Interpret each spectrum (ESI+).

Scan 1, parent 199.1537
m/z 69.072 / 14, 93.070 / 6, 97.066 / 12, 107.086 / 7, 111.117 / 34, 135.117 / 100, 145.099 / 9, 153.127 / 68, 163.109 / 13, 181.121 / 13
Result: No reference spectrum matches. No formula scored well. Retention time: 15.9 min.

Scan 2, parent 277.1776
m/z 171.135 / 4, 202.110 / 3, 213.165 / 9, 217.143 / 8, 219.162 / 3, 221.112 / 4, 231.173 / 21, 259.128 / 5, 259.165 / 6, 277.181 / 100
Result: Best ion formula, uncertain: C17H25O3+. Retention time: 15.1 min.

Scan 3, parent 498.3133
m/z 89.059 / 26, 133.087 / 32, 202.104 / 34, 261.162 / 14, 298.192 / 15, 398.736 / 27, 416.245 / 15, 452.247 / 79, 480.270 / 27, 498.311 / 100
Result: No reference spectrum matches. No formula scored well. Fragments with one fitting formula: 89.059 C4H9O2+. Retention time: 14.9 min.

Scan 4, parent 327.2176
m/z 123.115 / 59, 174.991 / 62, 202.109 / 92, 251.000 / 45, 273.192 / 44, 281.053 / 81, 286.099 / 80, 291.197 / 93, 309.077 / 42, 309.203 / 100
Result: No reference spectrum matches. No formula scored well. Mass differences fit 2 H2O to 291.197. Retention time: 15.4 min.

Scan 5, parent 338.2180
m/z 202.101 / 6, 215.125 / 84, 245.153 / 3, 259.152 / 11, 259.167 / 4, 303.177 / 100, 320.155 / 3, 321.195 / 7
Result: Best ion formula, uncertain: C15H32NO7+. Another ion of the same compound would help confirm this. Retention time: 14.8 min.

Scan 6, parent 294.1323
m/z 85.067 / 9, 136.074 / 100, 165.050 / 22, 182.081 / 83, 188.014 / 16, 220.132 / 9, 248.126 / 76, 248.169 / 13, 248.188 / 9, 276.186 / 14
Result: Likely formula C15H19NO5 ([M+H]+, ion C15H20NO5+). This scan alone may not settle the call. Retention time: 15.8 min.
Annotated peaks: 220.132 = C13H18NO2+ loss of C2H2O3 | 182.081 = C9H12NO3+ | 136.074 = C8H10NO+

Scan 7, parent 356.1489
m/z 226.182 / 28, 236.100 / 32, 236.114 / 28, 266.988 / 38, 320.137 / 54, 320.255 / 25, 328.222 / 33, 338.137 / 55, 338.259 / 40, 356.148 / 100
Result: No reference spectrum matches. No formula scored well. Retention time: 15.6 min.

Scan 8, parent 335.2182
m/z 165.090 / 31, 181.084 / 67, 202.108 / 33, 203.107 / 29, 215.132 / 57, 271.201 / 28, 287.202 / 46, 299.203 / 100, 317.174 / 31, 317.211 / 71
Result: Ion formula C20H31O4+; adduct and structure open. This scan alone may not settle the call. Retention time: 15.1 min.

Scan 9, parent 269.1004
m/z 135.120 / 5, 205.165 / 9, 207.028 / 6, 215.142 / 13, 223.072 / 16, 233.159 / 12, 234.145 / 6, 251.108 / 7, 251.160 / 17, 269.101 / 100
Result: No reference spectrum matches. No formula scored well. Retention time: 15.7 min.

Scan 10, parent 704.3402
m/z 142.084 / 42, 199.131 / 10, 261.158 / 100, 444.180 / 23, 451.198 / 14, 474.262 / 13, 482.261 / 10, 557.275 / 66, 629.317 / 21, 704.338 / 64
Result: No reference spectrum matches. No formula scored well. Retention time: 15.8 min.

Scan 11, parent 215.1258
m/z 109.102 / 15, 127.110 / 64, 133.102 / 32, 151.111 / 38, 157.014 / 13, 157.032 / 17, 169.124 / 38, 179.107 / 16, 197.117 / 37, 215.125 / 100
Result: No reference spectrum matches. No formula scored well. Mass differences fit CH2O2 + H2O to 151.111. Retention time: 15.6 min.

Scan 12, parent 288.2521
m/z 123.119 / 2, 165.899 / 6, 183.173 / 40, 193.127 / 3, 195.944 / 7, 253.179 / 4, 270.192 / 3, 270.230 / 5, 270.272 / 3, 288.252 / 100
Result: Best ion formula, uncertain: C16H34NO3+. Retention time: 15.8 min.
Annotated peaks: 288.252 = precursor | 183.173 = C12H23O+

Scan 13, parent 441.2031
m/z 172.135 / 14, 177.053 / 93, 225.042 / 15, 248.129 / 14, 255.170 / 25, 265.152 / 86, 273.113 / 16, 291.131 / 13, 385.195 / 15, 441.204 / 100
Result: Best ion formula, uncertain: C24H29N2O6+. Retention time: 15.3 min.

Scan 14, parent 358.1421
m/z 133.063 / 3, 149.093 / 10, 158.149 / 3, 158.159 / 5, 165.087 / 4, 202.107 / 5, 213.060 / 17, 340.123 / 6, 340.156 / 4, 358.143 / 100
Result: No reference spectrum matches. No formula scored well. Retention time: 15.8 min.

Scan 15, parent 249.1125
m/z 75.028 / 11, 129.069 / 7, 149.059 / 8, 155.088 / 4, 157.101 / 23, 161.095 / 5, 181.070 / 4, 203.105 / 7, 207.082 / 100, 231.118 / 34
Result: Best ion formula, uncertain: C14H17O4+. This spectrum alone may not be enough to confirm it. Some main peaks are unassigned, so the spectrum may be mixed. Retention time: 15.0 min.

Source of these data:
Instrument: TripleTOF 5600
Sample: method: TripleTOF 5600+ positive, Phenyl-Hexyl nanoLC; run type: pooled QC
Project: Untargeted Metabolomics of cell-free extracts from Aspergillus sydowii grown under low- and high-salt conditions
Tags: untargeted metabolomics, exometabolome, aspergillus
